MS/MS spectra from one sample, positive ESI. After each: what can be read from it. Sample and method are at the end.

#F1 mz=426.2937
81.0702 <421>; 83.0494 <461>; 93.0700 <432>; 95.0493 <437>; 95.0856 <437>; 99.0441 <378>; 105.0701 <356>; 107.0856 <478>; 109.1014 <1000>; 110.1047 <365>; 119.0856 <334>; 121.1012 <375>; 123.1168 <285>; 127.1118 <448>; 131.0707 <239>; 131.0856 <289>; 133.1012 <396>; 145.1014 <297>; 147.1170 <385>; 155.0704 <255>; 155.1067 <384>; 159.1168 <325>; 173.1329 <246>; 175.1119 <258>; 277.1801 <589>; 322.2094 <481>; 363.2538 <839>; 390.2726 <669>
Ion formula probably C24H41O6+. The selected precursor is its M+1 isotope peak. Confidence 0.85. Eluted at 609 s.

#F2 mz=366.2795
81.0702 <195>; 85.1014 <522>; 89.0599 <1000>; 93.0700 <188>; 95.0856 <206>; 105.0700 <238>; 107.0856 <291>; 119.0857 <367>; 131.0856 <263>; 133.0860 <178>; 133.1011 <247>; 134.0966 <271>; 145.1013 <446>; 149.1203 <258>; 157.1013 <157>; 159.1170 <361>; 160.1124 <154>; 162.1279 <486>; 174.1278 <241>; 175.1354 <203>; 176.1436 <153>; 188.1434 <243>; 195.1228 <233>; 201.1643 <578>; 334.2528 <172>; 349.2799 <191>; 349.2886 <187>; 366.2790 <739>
Precursor loses CH4O to 334.2528. Small ions: 174.1278 C12H16N+, 162.1279 C11H16N+, 160.1124 C11H14N+, 159.1170 C12H15+, 157.1013 C12H13+, 134.0966 C9H12N+, 131.0856 C10H11+, 119.0857 C9H11+, 107.0856 C8H11+, 105.0700 C8H9+, 95.0856 C7H11+, 93.0700 C7H9+, 89.0599 C4H9O2+, 85.1014 C6H13+, 81.0702 C6H9+. Often a marker: 89.0599 (polyethylene glycol unit); isomers are possible. Eluted at 629 s.

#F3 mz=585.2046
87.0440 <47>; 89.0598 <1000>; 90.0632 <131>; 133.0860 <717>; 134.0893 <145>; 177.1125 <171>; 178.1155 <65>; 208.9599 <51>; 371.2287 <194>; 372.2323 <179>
Small ions: 89.0598 C4H9O2+. Often a marker: 89.0598 (polyethylene glycol unit); isomers are possible. Eluted at 664 s.

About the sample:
Source given for the study: Ocean Environmental Samples
Instrument: Q Exactive
Method: Q Exactive
Data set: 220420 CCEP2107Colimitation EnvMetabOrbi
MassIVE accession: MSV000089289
